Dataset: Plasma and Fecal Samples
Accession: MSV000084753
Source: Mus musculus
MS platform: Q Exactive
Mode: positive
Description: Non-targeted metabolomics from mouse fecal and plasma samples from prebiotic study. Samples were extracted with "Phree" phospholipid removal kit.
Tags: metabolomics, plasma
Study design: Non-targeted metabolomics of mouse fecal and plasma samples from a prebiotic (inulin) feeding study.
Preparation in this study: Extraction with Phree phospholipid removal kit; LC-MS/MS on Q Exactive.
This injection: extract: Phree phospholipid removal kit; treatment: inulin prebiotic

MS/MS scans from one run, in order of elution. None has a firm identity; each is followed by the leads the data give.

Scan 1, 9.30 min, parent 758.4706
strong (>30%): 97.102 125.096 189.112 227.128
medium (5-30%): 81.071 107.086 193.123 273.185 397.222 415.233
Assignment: Low-mass fragments fit 125.096 C8H13O+, 107.086 C8H11+, 97.102 C7H13+, 81.071 C6H9+. Ranked ion formulas (unconfirmed): C39H68NO13+ 0.25.

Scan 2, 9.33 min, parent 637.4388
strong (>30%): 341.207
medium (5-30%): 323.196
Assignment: Ranked ion formulas (unconfirmed): C33H62N2NaO8+ 0.08.

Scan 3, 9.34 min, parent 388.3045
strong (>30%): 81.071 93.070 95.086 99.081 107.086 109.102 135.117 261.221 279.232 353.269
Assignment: Ion C21H42NO5+, likely [M+NH4]+ of C21H38O5; structure open.
Assigned peaks: 81.071 = C6H9+ | 93.070 = C7H9+ | 95.086 = C7H11+ | 99.081 = C6H11O+ | 107.086 = C8H11+ | 109.102 = C8H13+ | 135.117 = C10H15+ | 261.221 = C18H29O+ (C3H13NO4 lost) | 279.232 = C18H31O2+ (C3H11NO3 lost) | 353.269 = C21H37O4+ (H2O + NH3 lost)

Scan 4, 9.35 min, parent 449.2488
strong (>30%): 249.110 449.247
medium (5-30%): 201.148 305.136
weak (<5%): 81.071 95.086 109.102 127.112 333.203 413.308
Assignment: Low-mass fragments fit 127.112 C8H15O+, 109.102 C8H13+, 81.071 C6H9+.

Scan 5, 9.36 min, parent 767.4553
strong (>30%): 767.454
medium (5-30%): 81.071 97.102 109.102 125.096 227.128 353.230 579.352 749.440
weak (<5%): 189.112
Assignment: Low-mass fragments fit 125.096 C8H13O+, 109.102 C8H13+, 97.102 C7H13+, 81.071 C6H9+.

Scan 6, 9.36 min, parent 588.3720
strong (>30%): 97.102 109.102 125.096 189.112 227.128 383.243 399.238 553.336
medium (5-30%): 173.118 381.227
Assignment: Tentative composition C30H54NO10+.
Assigned peaks: 97.102 = C7H13+ | 109.102 = C8H13+ | 125.096 = C8H13O+ | 173.118 = C9H17O3+ | 189.112 = C9H17O4+ | 227.128 = C12H19O4+ | 381.227 = C21H33O6+ | 383.243 = C21H35O6+ | 399.238 = C21H35O7+ (C9H19NO3 lost)

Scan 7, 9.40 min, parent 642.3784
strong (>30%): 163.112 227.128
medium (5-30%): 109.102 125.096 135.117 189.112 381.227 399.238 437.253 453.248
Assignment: Low-mass fragments fit 163.112 C11H15O+, 135.117 C10H15+, 125.096 C8H13O+, 109.102 C8H13+.

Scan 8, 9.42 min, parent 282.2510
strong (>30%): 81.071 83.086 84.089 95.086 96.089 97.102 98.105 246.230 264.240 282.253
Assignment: Precursor loses H2O to 264.240, 2 H2O to 246.230. Low-mass fragments fit 81.071 C6H9+.

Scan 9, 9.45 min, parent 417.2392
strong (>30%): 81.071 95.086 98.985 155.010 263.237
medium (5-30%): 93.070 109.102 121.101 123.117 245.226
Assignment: Tentative composition C21H38O6P+.
Assigned peaks: 81.071 = C6H9+ | 93.070 = C7H9+ | 95.086 = C7H11+ | 98.985 = H4O4P+ | 109.102 = C8H13+ | 121.101 = C9H13+ | 123.117 = C9H15+ | 155.010 = C3H8O5P+ | 245.226 = C18H29+ (C3H9O6P lost) | 263.237 = C18H31O+ (C3H7O5P lost)
Candidates for C21H37O6P [M+H]+, with the chance of each: CPA(18:2(9Z,12Z)/0:0), CCCCCC=CCC=CCCCCCCCC(=O)OCC1COP(=O)(O)O1 43% | none of these 57%

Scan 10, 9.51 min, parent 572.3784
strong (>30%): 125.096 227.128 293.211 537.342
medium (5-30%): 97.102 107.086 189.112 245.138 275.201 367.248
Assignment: Ion C30H54NO9+, likely [M+NH4]+ of C30H50O9; structure open. This scan alone may not settle the call.
Assigned peaks: 97.102 = C7H13+ | 107.086 = C8H11+ | 125.096 = C8H13O+ | 189.112 = C9H17O4+ | 227.128 = C12H19O4+ | 245.138 = C12H21O5+ | 275.201 = C18H27O2+ | 293.211 = C18H29O3+ | 367.248 = C21H35O5+ | 537.342 = C30H49O8+ (H2O + NH3 lost)

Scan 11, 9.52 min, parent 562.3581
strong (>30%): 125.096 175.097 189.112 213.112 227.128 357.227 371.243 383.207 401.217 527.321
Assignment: Tentative composition C28H52NO10+.
Assigned peaks: 125.096 = C8H13O+ | 175.097 = C8H15O4+ | 189.112 = C9H17O4+ | 213.112 = C11H17O4+ | 227.128 = C12H19O4+ | 357.227 = C19H33O6+ | 371.243 = C20H35O6+ (C8H17NO4 lost) | 401.217 = C20H33O8+ (C8H19NO2 lost) | 527.321 = C28H47O9+ (H2O + NH3 lost)

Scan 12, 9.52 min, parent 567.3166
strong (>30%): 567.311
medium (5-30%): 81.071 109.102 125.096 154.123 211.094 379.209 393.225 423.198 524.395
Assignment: Low-mass fragments fit 154.123 C9H16NO+, 125.096 C8H13O+, 109.102 C8H13+, 81.071 C6H9+.

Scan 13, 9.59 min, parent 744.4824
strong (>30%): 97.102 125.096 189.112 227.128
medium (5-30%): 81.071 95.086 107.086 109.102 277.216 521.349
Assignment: Ranked ion formulas (unconfirmed): C39H71NO10P+ 0.68. Top candidate: [M+H]+ of C39H70NO10P. If C39H71NO10P+: assigned ions: 521.349 C30H49O7+, 277.216 C18H29O2+, 227.128 C12H19O4+, 189.112 C9H17O4+, 125.096 C8H13O+, 109.102 C8H13+, 107.086 C8H11+, 97.102 C7H13+, 95.086 C7H11+, 81.071 C6H9+.

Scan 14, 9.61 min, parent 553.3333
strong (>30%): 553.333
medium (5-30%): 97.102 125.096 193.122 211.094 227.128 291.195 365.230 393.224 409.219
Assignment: Ranked ion formulas (unconfirmed): C25H49N2O11+ 0.68; C28H50NaO9+ 0.08. If C25H49N2O11+: assigned ions: 409.219 C17H33N2O9+, 393.224 C17H33N2O8+, 365.230 C16H33N2O7+, 291.195 C18H27O3+, 227.128 C12H19O4+, 193.122 C12H17O2+, 125.096 C8H13O+, 97.102 C7H13+.

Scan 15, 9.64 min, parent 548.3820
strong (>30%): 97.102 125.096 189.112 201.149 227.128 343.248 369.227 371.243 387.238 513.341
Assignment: Tentative composition C28H54NO9+.
Assigned peaks: 97.102 = C7H13+ | 125.096 = C8H13O+ | 189.112 = C9H17O4+ | 201.149 = C11H21O3+ | 227.128 = C12H19O4+ | 343.248 = C19H35O5+ | 371.243 = C20H35O6+ (C8H19NO3 lost) | 387.238 = C20H35O7+ (C8H19NO2 lost)

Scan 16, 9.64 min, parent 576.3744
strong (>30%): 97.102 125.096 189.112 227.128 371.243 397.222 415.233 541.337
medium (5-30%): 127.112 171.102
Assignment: Tentative composition C29H54NO10+.
Assigned peaks: 97.102 = C7H13+ | 125.096 = C8H13O+ | 127.112 = C8H15O+ | 171.102 = C9H15O3+ | 189.112 = C9H17O4+ | 227.128 = C12H19O4+ | 371.243 = C20H35O6+ | 415.233 = C21H35O8+ (C8H19NO2 lost) | 541.337 = C29H49O9+ (H2O + NH3 lost)

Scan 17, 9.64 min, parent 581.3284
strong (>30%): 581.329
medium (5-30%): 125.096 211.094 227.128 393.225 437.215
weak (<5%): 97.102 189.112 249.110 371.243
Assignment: Tentative composition C29H50NaO10+.
Assigned peaks: 97.102 = C7H13+ | 125.096 = C8H13O+ | 189.112 = C9H17O4+ | 211.094 = C9H16NaO4+ | 227.128 = C12H19O4+ | 249.110 = C12H18NaO4+ | 371.243 = C20H35O6+ | 393.225 = C20H34NaO6+ (C9H16O4 lost) | 437.215 = C21H34NaO8+ (C8H16O2 lost) | 581.329 = C29H50NaO10+ precursor

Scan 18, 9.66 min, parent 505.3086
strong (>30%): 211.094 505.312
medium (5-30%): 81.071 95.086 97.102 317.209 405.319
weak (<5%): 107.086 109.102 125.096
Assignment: A weak lead: LPE 18:0, C23H48NO7P, [M+Na]+. What was isolated is the M+1 isotope of that ion.

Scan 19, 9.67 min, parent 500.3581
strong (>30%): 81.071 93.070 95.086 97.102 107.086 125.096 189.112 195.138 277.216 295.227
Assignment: Ion C27H50NO7+, likely [M+NH4]+ of C27H46O7; structure open.
Assigned peaks: 81.071 = C6H9+ | 93.070 = C7H9+ | 95.086 = C7H11+ | 97.102 = C7H13+ | 107.086 = C8H11+ | 125.096 = C8H13O+ | 189.112 = C9H17O4+ | 195.138 = C12H19O2+ | 277.216 = C18H29O2+ | 295.227 = C18H31O3+

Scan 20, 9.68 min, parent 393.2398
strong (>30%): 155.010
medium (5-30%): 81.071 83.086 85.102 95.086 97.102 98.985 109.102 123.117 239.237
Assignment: Ion formula C19H38O6P+; adduct and structure open. Likely class: Glycerophospholipids.
Assigned peaks: 81.071 = C6H9+ | 83.086 = C6H11+ | 85.102 = C6H13+ | 95.086 = C7H11+ | 97.102 = C7H13+ | 98.985 = H4O4P+ | 109.102 = C8H13+ | 123.117 = C9H15+ | 155.010 = C3H8O5P+ | 239.237 = C16H31O+ (C3H7O5P lost)

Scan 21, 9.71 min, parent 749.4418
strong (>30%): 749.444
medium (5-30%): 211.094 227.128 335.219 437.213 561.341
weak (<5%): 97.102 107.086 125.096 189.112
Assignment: Low-mass fragments fit 125.096 C8H13O+, 107.086 C8H11+, 97.102 C7H13+.

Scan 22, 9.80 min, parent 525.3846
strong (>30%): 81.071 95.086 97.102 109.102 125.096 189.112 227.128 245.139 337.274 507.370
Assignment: Low-mass fragments fit 125.096 C8H13O+, 109.102 C8H13+, 97.102 C7H13+, 95.086 C7H11+, 81.071 C6H9+.

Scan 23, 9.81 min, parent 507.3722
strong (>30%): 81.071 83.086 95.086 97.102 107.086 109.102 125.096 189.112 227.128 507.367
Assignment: Low-mass fragments fit 125.096 C8H13O+, 109.102 C8H13+, 107.086 C8H11+, 97.102 C7H13+, 95.086 C7H11+, 83.086 C6H11+, 81.071 C6H9+. Ranked ion formulas (unconfirmed): C27H55O6S+ 0.27.

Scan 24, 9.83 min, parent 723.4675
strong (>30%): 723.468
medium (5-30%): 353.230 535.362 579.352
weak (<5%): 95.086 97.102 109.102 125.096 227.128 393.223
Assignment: Tentative composition C40H67O11+.
Assigned peaks: 95.086 = C7H11+ | 97.102 = C7H13+ | 109.102 = C8H13+ | 125.096 = C8H13O+ | 227.128 = C12H19O4+ | 393.223 = C29H29O+ | 723.468 = C40H67O11+ precursor

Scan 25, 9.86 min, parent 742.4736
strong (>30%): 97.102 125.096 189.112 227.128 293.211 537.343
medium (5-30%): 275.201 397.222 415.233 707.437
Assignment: Precursor loses H2O + NH3 to 707.437. Ranked ion formulas (unconfirmed): C39H68NO12+ 0.74. If C39H68NO12+: assigned ions: 707.437 C39H63O11+, 537.343 C30H49O8+, 415.233 C21H35O8+, 397.222 C21H33O7+, 293.211 C18H29O3+, 275.201 C18H27O2+, 227.128 C12H19O4+, 189.112 C9H17O4+, 125.096 C8H13O+, 97.102 C7H13+.

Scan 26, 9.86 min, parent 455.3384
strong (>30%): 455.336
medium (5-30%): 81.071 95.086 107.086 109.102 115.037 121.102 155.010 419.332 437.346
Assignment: Low-mass fragments fit 121.102 C9H13+, 109.102 C8H13+, 107.086 C8H11+, 95.086 C7H11+, 81.071 C6H9+.

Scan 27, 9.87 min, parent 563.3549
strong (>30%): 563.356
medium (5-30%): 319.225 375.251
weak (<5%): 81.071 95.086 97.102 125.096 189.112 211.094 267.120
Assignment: Tentative composition C30H52NaO8+.
Assigned peaks: 81.071 = C6H9+ | 95.086 = C7H11+ | 97.102 = C7H13+ | 125.096 = C8H13O+ | 189.112 = C9H17O4+ | 211.094 = C9H16NaO4+ | 267.120 = C12H20NaO5+ | 319.225 = C18H32NaO3+ | 375.251 = C21H36NaO4+ (C9H16O4 lost) | 563.356 = C30H52NaO8+ precursor

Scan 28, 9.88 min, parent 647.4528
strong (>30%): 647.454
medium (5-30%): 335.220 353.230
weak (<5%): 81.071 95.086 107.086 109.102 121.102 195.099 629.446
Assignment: Low-mass fragments fit 121.102 C9H13+, 109.102 C8H13+, 107.086 C8H11+, 95.086 C7H11+, 81.071 C6H9+.

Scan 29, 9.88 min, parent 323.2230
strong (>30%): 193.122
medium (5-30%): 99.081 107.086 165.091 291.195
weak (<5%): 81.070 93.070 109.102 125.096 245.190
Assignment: Ion C19H31O4+, likely [M+H]+ of C19H30O4; structure open.
Assigned peaks: 81.070 = C6H9+ | 99.081 = C6H11O+ | 107.086 = C8H11+ | 125.096 = C8H13O+ (C11H18O3 lost) | 165.091 = C10H13O2+ (C9H18O2 lost) | 193.122 = C12H17O2+ (C7H14O2 lost) | 245.190 = C17H25O+ (C2H6O3 lost) | 291.195 = C18H27O3+ (CH4O lost)

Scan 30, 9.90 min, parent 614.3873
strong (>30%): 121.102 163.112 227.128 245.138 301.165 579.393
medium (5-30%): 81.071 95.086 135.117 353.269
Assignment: Low-mass fragments fit 163.112 C11H15O+, 135.117 C10H15+, 121.102 C9H13+, 95.086 C7H11+, 81.071 C6H9+. Ranked ion formulas (unconfirmed): C30H57NNaO10+ 0.11.

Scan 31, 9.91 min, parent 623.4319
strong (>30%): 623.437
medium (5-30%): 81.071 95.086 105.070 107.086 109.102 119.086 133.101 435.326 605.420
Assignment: Ranked ion formulas (unconfirmed): C39H59O6+ 0.89. If C39H59O6+: fragment formulas: 605.420 C39H57O5+, 435.326 C30H43O2+, 133.101 C10H13+, 119.086 C9H11+, 109.102 C8H13+, 107.086 C8H11+, 105.070 C8H9+, 95.086 C7H11+, 81.071 C6H9+.

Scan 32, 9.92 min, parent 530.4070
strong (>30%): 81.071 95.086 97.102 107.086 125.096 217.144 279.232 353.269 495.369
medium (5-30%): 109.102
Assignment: Precursor loses H2O + NH3 to 495.369. Low-mass fragments fit 125.096 C8H13O+, 109.102 C8H13+, 107.086 C8H11+, 97.102 C7H13+, 95.086 C7H11+, 81.071 C6H9+. Ranked ion formulas (unconfirmed): C29H56NO7+ 0.42.

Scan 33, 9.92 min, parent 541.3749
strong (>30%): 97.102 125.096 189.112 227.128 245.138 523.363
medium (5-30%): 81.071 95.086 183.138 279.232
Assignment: Tentative composition C30H53O8+.
Assigned peaks: 81.071 = C6H9+ | 95.086 = C7H11+ | 97.102 = C7H13+ | 125.096 = C8H13O+ | 183.138 = C11H19O2+ | 189.112 = C9H17O4+ | 227.128 = C12H19O4+ | 245.138 = C12H21O5+ | 279.232 = C18H31O2+ | 523.363 = C30H51O7+ (H2O lost)

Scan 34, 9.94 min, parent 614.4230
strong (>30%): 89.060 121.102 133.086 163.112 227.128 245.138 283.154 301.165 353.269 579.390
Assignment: Low-mass fragments fit 163.112 C11H15O+, 133.086 C6H13O3+, 121.102 C9H13+, 89.060 C4H9O2+. Commonly read as 133.086 (polyethylene glycol unit), 89.060 (polyethylene glycol unit), though other structures fit.
